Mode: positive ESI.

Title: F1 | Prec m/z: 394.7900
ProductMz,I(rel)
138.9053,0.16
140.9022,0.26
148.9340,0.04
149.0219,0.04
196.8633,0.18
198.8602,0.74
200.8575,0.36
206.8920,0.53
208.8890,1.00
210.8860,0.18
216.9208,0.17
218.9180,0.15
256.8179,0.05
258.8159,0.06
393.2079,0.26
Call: Likely inorganic or metal-containing ion. Observed at 2.4 min.

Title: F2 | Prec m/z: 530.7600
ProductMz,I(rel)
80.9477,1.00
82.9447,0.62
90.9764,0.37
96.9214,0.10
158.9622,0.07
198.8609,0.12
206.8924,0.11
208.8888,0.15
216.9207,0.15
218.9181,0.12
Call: Likely inorganic or metal-containing ion. Observed at 2.4 min.

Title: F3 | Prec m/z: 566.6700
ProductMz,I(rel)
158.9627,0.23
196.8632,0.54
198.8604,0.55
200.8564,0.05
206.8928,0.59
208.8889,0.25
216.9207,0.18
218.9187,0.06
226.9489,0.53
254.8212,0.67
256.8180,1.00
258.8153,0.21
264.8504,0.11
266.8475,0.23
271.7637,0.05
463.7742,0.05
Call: Likely inorganic or metal-containing ion. Observed at 2.4 min.

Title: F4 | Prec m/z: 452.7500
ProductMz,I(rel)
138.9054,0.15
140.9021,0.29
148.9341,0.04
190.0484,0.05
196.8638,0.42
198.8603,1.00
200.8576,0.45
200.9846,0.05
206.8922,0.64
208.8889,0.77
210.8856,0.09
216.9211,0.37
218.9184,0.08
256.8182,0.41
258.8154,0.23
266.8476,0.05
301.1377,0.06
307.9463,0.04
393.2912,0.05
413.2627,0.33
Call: Likely inorganic or metal-containing ion. Observed at 2.4 min.

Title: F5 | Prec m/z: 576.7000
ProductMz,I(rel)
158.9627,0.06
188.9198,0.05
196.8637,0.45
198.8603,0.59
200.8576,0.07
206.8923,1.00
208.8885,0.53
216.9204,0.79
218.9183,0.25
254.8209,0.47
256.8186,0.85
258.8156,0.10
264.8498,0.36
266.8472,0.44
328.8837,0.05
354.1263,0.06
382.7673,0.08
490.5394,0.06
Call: Likely inorganic or metal-containing ion. Observed at 2.3 min.

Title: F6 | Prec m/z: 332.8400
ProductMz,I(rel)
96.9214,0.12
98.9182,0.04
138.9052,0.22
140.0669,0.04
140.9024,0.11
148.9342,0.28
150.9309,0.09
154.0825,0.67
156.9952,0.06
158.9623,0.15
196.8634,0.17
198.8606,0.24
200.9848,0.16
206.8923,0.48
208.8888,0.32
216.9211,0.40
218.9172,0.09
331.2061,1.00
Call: Likely inorganic or metal-containing ion. Observed at 2.3 min.

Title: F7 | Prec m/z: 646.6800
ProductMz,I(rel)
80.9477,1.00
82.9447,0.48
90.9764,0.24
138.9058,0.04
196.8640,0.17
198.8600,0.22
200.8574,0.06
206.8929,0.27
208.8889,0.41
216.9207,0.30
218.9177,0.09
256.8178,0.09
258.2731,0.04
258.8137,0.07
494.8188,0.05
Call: Likely inorganic or metal-containing ion. Observed at 2.4 min.

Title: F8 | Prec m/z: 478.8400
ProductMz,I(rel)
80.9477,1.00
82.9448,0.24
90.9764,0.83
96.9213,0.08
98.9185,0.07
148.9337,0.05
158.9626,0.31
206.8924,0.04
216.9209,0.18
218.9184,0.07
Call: Likely inorganic or metal-containing ion. Observed at 2.4 min.

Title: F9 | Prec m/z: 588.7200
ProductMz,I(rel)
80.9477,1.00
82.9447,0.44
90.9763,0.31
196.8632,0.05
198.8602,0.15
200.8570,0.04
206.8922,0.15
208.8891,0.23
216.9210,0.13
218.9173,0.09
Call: Likely inorganic or metal-containing ion. Observed at 2.3 min.

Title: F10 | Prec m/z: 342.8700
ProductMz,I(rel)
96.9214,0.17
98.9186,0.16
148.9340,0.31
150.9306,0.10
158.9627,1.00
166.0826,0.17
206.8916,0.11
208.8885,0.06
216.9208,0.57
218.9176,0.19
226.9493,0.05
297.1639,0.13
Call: Likely inorganic or metal-containing ion. Observed at 2.4 min.

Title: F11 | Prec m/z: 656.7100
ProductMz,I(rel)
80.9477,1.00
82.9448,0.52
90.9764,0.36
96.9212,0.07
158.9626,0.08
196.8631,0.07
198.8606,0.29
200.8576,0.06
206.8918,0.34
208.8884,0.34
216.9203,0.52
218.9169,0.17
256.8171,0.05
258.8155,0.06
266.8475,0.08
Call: Likely inorganic or metal-containing ion. Observed at 2.4 min.

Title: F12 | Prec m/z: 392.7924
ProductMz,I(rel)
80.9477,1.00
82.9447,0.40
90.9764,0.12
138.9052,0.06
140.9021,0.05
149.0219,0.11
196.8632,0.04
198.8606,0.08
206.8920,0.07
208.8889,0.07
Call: Likely inorganic or metal-containing ion. Observed at 2.4 min.

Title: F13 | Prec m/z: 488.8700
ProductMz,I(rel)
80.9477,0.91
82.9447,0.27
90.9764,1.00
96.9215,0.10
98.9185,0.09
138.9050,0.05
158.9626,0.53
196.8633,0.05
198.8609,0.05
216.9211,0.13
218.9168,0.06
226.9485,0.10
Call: Likely inorganic or metal-containing ion. Observed at 2.4 min.

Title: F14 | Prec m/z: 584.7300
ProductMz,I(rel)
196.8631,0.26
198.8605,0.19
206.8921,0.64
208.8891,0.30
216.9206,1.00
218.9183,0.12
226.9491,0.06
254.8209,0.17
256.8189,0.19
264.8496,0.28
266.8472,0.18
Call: Likely inorganic or metal-containing ion. Observed at 2.3 min.

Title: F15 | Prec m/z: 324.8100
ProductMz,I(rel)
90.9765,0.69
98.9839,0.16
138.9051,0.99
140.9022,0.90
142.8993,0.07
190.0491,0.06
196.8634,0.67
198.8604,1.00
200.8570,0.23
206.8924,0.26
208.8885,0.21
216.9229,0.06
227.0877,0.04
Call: Likely inorganic or metal-containing ion. Observed at 2.4 min.

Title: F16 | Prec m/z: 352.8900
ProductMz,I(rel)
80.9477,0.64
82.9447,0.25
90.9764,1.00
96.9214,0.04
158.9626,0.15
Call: Likely inorganic or metal-containing ion. Observed at 2.4 min.

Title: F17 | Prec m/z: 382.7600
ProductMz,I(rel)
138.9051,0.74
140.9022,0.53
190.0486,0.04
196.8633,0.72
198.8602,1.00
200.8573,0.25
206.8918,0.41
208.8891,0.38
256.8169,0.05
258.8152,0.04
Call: Likely inorganic or metal-containing ion. Observed at 2.4 min.

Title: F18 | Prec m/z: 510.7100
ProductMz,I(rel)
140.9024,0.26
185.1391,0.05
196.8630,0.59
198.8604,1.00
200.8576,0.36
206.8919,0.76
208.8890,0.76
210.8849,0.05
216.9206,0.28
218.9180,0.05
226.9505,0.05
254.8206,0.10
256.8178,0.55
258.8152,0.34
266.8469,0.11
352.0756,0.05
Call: Likely inorganic or metal-containing ion. Observed at 2.4 min.

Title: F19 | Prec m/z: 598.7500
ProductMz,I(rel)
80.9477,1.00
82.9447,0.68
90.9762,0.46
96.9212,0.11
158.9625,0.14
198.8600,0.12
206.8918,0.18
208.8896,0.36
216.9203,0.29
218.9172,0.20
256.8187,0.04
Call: Likely inorganic or metal-containing ion. Observed at 2.4 min.

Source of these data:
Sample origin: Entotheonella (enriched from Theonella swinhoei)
MS platform: Q Exactive
Title: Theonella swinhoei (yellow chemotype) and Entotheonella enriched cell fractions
